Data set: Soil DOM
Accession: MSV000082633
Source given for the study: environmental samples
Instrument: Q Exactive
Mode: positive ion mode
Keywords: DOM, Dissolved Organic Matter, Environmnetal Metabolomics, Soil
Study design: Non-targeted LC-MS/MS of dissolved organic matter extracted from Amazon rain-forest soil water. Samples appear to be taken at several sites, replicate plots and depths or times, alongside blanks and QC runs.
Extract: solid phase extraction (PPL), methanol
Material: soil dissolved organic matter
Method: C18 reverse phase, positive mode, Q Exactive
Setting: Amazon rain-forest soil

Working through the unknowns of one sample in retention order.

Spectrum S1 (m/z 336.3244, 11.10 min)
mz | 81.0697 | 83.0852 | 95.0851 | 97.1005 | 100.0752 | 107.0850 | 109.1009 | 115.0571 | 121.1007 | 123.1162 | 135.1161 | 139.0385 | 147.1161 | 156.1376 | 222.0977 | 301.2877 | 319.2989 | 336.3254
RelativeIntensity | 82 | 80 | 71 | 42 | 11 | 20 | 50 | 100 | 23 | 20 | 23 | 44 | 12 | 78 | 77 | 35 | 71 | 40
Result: Tentative composition C22H42NO+. A better scan would help confirm this.
Fragment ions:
- 81.0697 C6H9+
- 83.0852 C6H11+
- 95.0851 C7H11+
- 97.1005 C7H13+
- 100.0752 C5H10NO+
- 107.0850 C8H11+
- 109.1009 C8H13+
- 121.1007 C9H13+
- 123.1162 C9H15+
- 135.1161 C10H15+
- 147.1161 C11H15+ (C11H27NO lost)
- 156.1376 C9H18NO+ (C13H24 lost)
- 301.2877 C22H37+ (H2O + NH3 lost)
- 319.2989 C22H39O+ (NH3 lost)
- 336.3254 C22H42NO+ precursor

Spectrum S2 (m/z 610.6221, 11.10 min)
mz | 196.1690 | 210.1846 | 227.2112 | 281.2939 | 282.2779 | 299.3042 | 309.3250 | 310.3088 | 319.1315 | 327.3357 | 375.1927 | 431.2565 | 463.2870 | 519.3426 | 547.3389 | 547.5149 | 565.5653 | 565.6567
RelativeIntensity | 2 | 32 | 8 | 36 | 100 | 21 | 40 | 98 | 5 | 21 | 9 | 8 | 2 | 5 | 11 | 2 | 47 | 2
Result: Tentative composition C38H80N3O2+.
Fragment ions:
- 210.1846 C13H24NO+
- 227.2112 C13H27N2O+
- 281.2939 C18H37N2+
- 282.2779 C18H36NO+
- 299.3042 C18H39N2O+
- 309.3250 C20H41N2+
- 310.3088 C20H40NO+
- 327.3357 C20H43N2O+
- 565.5653 C36H73N2O2+ (C2H7N lost)
Ranked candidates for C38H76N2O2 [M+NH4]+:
- CCCCCCCCCCCCCCCCCC(=O)NCCNC(=O)CCCCCCCCCCCCCCCCC 0.47
- not listed 0.53

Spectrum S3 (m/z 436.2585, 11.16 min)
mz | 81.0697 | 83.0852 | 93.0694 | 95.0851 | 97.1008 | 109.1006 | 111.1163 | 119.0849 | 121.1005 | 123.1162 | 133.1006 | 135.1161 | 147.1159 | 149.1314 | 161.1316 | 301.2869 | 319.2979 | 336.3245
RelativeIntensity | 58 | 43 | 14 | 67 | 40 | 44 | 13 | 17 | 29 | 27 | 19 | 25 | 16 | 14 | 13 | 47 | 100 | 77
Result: Small ions: 161.1316 C12H17+, 149.1314 C11H17+, 147.1159 C11H15+, 135.1161 C10H15+, 133.1006 C10H13+, 123.1162 C9H15+, 121.1005 C9H13+, 119.0849 C9H11+, 111.1163 C8H15+, 109.1006 C8H13+, 97.1008 C7H13+, 95.0851 C7H11+, 93.0694 C7H9+, 83.0852 C6H11+, 81.0697 C6H9+. Formula: undetermined. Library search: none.

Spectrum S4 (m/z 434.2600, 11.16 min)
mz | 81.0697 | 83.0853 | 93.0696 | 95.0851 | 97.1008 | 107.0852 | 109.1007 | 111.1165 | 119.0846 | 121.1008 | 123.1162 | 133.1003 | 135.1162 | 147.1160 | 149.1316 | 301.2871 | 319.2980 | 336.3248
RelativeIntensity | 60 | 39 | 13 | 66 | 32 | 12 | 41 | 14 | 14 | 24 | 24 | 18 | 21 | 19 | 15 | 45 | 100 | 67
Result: Small ions: 149.1316 C11H17+, 147.1160 C11H15+, 135.1162 C10H15+, 133.1003 C10H13+, 123.1162 C9H15+, 121.1008 C9H13+, 119.0846 C9H11+, 111.1165 C8H15+, 109.1007 C8H13+, 107.0852 C8H11+, 97.1008 C7H13+, 95.0851 C7H11+, 93.0696 C7H9+, 83.0853 C6H11+, 81.0697 C6H9+. Formula: undetermined. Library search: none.

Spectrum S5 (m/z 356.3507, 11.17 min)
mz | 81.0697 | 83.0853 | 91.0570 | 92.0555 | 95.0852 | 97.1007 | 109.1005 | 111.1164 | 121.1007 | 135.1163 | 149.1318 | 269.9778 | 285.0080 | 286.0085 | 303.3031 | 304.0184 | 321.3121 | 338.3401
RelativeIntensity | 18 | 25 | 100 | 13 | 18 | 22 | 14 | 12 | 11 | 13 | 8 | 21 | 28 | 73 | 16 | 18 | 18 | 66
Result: Ion C22H46NO2+, likely [M+H]+ of C22H45NO2; structure open.

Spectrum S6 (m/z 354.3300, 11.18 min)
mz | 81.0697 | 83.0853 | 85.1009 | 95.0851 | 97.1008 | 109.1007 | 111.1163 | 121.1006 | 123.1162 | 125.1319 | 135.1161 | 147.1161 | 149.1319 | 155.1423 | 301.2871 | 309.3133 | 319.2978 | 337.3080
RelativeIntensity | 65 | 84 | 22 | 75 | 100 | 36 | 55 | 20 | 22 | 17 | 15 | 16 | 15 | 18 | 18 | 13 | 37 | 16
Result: Small ions: 149.1319 C11H17+, 147.1161 C11H15+, 135.1161 C10H15+, 125.1319 C9H17+, 123.1162 C9H15+, 121.1006 C9H13+, 111.1163 C8H15+, 109.1007 C8H13+, 97.1008 C7H13+, 95.0851 C7H11+, 85.1009 C6H13+, 83.0853 C6H11+, 81.0697 C6H9+. Formula: undetermined. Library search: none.

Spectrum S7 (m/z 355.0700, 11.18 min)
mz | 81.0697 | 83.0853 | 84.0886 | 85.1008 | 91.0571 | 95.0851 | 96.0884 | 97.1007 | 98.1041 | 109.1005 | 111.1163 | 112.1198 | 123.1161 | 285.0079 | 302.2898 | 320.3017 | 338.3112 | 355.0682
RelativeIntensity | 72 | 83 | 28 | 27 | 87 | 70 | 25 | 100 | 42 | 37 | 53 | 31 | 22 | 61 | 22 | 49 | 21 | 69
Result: Reads as siloxane background ion. A better scan would help confirm this.

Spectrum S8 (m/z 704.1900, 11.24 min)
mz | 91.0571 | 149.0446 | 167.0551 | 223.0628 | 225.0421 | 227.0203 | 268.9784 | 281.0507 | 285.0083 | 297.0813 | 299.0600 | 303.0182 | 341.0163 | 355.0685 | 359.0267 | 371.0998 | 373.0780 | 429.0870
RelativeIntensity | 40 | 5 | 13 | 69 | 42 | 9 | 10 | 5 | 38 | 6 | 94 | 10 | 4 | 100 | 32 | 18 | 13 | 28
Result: Reads as siloxane background ion.

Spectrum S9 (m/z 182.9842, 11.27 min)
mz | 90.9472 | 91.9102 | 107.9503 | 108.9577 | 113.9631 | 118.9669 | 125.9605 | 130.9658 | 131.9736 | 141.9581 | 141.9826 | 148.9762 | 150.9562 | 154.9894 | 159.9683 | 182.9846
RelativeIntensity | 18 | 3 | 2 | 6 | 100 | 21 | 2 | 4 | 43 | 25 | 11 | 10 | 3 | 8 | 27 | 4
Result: Reads as inorganic or metal-containing ion.

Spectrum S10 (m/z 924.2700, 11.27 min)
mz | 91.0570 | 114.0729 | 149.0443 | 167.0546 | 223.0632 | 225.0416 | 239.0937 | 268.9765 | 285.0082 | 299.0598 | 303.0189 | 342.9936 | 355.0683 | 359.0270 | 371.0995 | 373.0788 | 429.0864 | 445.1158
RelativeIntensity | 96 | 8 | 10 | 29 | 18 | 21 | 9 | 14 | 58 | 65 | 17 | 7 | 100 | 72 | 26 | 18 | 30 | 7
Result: Reads as siloxane background ion.

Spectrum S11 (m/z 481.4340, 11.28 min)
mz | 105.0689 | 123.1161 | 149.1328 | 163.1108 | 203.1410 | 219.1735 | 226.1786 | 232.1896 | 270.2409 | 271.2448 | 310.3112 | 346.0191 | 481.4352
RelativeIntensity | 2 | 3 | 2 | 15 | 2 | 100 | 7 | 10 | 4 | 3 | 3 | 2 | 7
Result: Ion C29H57N2O3+, likely [M+H]+ of C29H56N2O3; structure open. A better scan would help confirm this.
Fragment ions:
- 163.1108 C11H15O+
- 219.1735 C15H23O+
- 226.1786 C13H24NO2+
- 232.1896 C12H26NO3+
- 481.4352 C29H57N2O3+ precursor

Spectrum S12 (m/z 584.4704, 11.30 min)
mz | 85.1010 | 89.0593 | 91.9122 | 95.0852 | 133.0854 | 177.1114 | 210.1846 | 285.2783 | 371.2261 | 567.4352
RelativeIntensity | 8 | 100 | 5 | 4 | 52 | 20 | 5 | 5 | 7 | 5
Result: Tentatively CCCCCCCCCCCCCCOCCOCCOCCOCCOCCOCCOCCOCCO or a related isomer (C30H62O9, [M+NH4]+). Likely class: Organooxygen compounds.
Fragment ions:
- 85.1010 C6H13+
- 89.0593 C4H9O2+
- 95.0852 C7H11+
- 133.0854 C6H13O3+
- 177.1114 C8H17O4+
- 210.1846 C13H24NO+
- 285.2783 C18H37O2+
- 371.2261 C16H35O9+
Ranked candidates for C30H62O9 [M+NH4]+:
- CCCCCCCCCCCCCCOCCOCCOCCOCCOCCOCCOCCOCCO 0.64
- not listed 0.36

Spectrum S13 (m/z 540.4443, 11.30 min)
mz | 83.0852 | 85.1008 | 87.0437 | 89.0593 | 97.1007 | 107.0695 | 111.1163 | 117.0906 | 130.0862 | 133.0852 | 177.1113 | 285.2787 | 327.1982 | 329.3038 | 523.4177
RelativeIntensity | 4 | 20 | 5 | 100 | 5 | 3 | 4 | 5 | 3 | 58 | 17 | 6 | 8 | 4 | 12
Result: Tentatively CCCCCCCCCCCCCCOCCOCCOCCOCCOCCOCCOCCO or a related isomer (C28H58O8, [M+NH4]+). Likely class: Organooxygen compounds.
Fragment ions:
- 83.0852 C6H11+
- 85.1008 C6H13+
- 87.0437 C4H7O2+
- 97.1007 C7H13+
- 111.1163 C8H15+
- 117.0906 C6H13O2+
- 285.2787 C18H37O2+
- 523.4177 C28H59O8+ (NH3 lost)
Ranked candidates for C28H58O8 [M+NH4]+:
- CCCCCCCCCCCCCCOCCOCCOCCOCCOCCOCCOCCO 0.53
- not listed 0.47

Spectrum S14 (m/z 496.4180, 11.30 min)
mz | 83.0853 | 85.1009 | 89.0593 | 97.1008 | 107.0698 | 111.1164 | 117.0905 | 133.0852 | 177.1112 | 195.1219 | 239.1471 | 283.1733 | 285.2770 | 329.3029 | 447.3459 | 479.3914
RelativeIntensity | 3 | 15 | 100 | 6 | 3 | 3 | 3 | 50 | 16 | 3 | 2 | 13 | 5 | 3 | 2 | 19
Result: Tentatively 3,6,9,12,15,18-Hexaoxadotriacontan-1-ol, CCCCCCCCCCCCCCOCCOCCOCCOCCOCCOCCO or a related isomer (C26H54O7, [M+NH4]+). Likely class: Organooxygen compounds.
Fragment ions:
- 85.1009 C6H13+
- 97.1008 C7H13+
- 283.1733 C12H27O7+
- 479.3914 C26H55O7+ (NH3 lost)
Ranked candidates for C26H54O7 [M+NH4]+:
- 3,6,9,12,15,18-Hexaoxadotriacontan-1-ol, CCCCCCCCCCCCCCOCCOCCOCCOCCOCCOCCO 0.59
- not listed 0.41

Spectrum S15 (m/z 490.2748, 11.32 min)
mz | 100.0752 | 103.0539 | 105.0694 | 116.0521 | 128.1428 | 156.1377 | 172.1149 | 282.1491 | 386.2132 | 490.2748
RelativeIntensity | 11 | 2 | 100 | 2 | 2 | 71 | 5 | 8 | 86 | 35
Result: Small ions: 156.1377 C9H18NO+, 105.0694 C8H9+, 100.0752 C5H10NO+. Tentative formulas, best first: C31H40NO2S+, score 0.10. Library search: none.

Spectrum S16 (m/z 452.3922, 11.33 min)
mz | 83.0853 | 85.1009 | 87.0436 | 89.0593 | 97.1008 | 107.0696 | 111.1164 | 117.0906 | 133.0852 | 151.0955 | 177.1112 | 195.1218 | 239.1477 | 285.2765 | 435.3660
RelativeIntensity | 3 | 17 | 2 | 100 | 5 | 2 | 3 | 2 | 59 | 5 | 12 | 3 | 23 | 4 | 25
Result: [M+NH4]+ of C24H50O6; probably CCCCCCCCCCCCCCOCCOCCOCCOCCOCCO or a near isomer. Likely class: Organooxygen compounds.
Fragment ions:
- 85.1009 C6H13+
- 97.1008 C7H13+
- 151.0955 C6H15O4+
- 239.1477 C10H23O6+
- 435.3660 C24H51O6+ (NH3 lost)
Ranked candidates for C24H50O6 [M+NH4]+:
- CCCCCCCCCCCCCCOCCOCCOCCOCCOCCO 0.73
- not listed 0.27

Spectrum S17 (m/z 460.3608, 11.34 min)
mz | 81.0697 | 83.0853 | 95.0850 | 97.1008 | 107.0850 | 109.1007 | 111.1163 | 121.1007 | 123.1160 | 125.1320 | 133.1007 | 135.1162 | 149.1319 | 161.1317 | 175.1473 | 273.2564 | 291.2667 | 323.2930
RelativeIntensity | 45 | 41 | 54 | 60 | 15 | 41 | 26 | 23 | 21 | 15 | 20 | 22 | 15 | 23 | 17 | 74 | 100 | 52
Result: Ion C25H50NO6+, likely [M+NH4]+ of C25H46O6; structure open. Likely class: Fatty Acyls.
Fragment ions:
- 81.0697 C6H9+
- 83.0853 C6H11+
- 95.0850 C7H11+
- 97.1008 C7H13+
- 107.0850 C8H11+
- 109.1007 C8H13+
- 111.1163 C8H15+
- 121.1007 C9H13+
- 123.1160 C9H15+
- 125.1320 C9H17+
- 133.1007 C10H13+
- 135.1162 C10H15+
- 149.1319 C11H17+
- 161.1317 C12H17+
- 175.1473 C13H19+
- 323.2930 C21H39O2+ (C4H11NO4 lost)

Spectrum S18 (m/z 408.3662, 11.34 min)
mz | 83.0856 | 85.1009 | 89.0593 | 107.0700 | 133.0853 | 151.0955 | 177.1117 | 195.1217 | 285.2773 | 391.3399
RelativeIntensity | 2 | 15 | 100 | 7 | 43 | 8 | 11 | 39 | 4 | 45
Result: Tentatively 2-[2-[2-(2-tetradecoxyethoxy)ethoxy]ethoxy]ethanol, CCCCCCCCCCCCCCOCCOCCOCCOCCO or a related isomer (C22H46O5, [M+NH4]+). Likely class: Organooxygen compounds.
Fragment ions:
- 85.1009 C6H13+
- 107.0700 C4H11O3+
- 151.0955 C6H15O4+
- 195.1217 C8H19O5+
- 391.3399 C22H47O5+ (NH3 lost)
Ranked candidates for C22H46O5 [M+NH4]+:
- 2-[2-[2-(2-tetradecoxyethoxy)ethoxy]ethoxy]ethanol, CCCCCCCCCCCCCCOCCOCCOCCOCCO 0.69
- not listed 0.31

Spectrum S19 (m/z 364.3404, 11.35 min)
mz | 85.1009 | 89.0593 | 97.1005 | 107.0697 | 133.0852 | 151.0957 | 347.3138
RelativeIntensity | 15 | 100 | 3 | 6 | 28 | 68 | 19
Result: Tentatively 2-[2-(2-tetradecoxyethoxy)ethoxy]ethanol, CCCCCCCCCCCCCCOCCOCCOCCO or a related isomer (C20H42O4, [M+NH4]+). Likely class: Organooxygen compounds.
Fragment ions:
- 85.1009 C6H13+
- 107.0697 C4H11O3+
- 151.0957 C6H15O4+
- 347.3138 C20H43O4+ (NH3 lost)
Ranked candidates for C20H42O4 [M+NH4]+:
- 2-[2-(2-tetradecoxyethoxy)ethoxy]ethanol, CCCCCCCCCCCCCCOCCOCCOCCO 0.61
- not listed 0.39

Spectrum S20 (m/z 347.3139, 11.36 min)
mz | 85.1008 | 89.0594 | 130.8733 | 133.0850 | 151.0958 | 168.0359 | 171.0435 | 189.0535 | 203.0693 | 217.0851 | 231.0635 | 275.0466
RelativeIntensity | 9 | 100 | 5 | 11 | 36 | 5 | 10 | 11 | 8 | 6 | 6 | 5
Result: [M+H]+ of C20H42O4; probably 2-[2-(2-tetradecoxyethoxy)ethoxy]ethanol, CCCCCCCCCCCCCCOCCOCCOCCO or a near isomer. Likely class: Organooxygen compounds.
Fragment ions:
- 85.1008 C6H13+
- 151.0958 C6H15O4+ (C14H28 lost)
Ranked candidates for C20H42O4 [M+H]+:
- 2-[2-(2-tetradecoxyethoxy)ethoxy]ethanol, CCCCCCCCCCCCCCOCCOCCOCCO 0.71
- not listed 0.29

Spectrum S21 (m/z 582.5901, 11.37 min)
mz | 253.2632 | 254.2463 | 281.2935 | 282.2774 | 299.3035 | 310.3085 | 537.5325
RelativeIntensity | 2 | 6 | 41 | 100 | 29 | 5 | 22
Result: Tentatively N-[2-(hexadecanoylamino)ethyl]octadecanamide, CCCCCCCCCCCCCCCCCC(=O)NCCNC(=O)CCCCCCCCCCCCCCC or a related isomer (C36H72N2O2, [M+NH4]+).
Fragment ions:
- 254.2463 C16H32NO+
- 281.2935 C18H37N2+
- 282.2774 C18H36NO+
- 299.3035 C18H39N2O+
- 310.3085 C20H40NO+
- 537.5325 C34H69N2O2+ (C2H7N lost)
Ranked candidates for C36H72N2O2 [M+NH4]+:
- N-[2-(hexadecanoylamino)ethyl]octadecanamide, CCCCCCCCCCCCCCCCCC(=O)NCCNC(=O)CCCCCCCCCCCCCCC 0.65
- not listed 0.35

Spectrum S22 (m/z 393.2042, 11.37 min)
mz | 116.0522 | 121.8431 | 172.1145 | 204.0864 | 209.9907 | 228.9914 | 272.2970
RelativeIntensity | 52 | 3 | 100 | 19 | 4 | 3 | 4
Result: Ion C18H37N2OS3+, likely [M+H]+ of C18H36N2OS3; structure open.
Fragment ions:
- 116.0522 C5H10NS+
- 172.1145 C9H18NS+
- 204.0864 C9H18NS2+ (C9H19NOS lost)
Ranked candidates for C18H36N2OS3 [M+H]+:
- CCCCN(CCCC)C(=O)SSC(=S)N(CCCC)CCCC (in silico) 0.10
- CCCCN(CCCC)C(=S)S(=O)C(=S)N(CCCC)CCCC (in silico) 0.05
- not listed 0.85

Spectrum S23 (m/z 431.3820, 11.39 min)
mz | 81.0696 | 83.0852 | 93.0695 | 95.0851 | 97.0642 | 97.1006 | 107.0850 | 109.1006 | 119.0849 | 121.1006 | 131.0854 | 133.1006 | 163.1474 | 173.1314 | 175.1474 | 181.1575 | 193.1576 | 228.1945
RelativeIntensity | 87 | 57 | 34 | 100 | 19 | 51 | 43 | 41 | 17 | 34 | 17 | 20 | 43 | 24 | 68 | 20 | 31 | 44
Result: Tentative formulas, best first: C24H51N2O4+, score 0.63. If C24H51N2O4+: fragment formulas: 228.1945 C13H26NO2+, 193.1576 C13H21O+, 181.1575 C12H21O+, 175.1474 C13H19+, 173.1314 C13H17+, 163.1474 C12H19+, 133.1006 C10H13+, 131.0854 C10H11+, 121.1006 C9H13+, 119.0849 C9H11+, 109.1006 C8H13+, 107.0850 C8H11+, 97.1006 C7H13+, 97.0642 C6H9O+, 95.0851 C7H11+, 93.0695 C7H9+, 83.0852 C6H11+, 81.0696 C6H9+. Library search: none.

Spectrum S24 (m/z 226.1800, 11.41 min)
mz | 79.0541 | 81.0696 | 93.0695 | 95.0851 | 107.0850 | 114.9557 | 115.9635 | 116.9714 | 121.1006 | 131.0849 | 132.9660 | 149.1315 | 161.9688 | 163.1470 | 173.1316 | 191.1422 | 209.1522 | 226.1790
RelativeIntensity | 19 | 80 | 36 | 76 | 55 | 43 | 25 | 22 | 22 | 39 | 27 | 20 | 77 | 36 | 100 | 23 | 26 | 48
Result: Tentative composition C13H24NO2+.
Fragment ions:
- 79.0541 C6H7+ (C7H17NO2 lost)
- 81.0696 C6H9+ (C7H15NO2 lost)
- 93.0695 C7H9+ (C6H15NO2 lost)
- 95.0851 C7H11+ (C6H13NO2 lost)
- 107.0850 C8H11+ (C5H13NO2 lost)
- 121.1006 C9H13+ (C4H11NO2 lost)
- 131.0849 C10H11+ (C3H13NO2 lost)
- 149.1315 C11H17+ (C2H7NO2 lost)
- 163.1470 C12H19+ (CH5NO2 lost)
- 173.1316 C13H17+ (2 H2O + NH3 lost)
- 191.1422 C13H19O+ (H2O + NH3 lost)
- 209.1522 C13H21O2+ (NH3 lost)
- 226.1790 C13H24NO2+ precursor

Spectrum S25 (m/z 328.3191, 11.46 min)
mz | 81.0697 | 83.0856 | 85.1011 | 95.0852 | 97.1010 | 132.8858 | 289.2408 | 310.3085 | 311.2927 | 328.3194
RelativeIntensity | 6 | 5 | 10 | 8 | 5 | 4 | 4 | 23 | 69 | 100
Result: [M+H]+ of C20H41NO2; probably NAE 18:0, CCCCCCCCCCCCCCCCCC(=O)NCCO or a near isomer. Likely class: Organonitrogen compounds.
Fragment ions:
- 81.0697 C6H9+
- 83.0856 C6H11+
- 85.1011 C6H13+
- 95.0852 C7H11+
- 97.1010 C7H13+
- 310.3085 C20H40NO+ (H2O lost)
- 311.2927 C20H39O2+ (NH3 lost)
- 328.3194 C20H42NO2+ precursor
Ranked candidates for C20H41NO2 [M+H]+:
- NAE 18:0, CCCCCCCCCCCCCCCCCC(=O)NCCO 0.81
- not listed 0.19
